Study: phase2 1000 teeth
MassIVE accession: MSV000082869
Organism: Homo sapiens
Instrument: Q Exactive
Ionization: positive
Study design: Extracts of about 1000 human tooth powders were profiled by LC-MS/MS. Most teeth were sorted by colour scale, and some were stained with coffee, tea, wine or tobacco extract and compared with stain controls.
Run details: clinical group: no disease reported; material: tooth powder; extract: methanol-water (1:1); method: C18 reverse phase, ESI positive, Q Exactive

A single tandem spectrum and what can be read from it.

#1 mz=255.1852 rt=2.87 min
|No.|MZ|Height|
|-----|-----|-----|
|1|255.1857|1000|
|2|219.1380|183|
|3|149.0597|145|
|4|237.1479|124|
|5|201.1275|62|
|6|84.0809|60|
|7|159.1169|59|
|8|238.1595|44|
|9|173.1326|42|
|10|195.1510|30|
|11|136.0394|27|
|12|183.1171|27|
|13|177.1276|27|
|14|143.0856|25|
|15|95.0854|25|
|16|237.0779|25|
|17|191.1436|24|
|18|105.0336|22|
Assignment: Ion formula C17H23N2+; adduct and structure open. This scan alone may not settle the call.
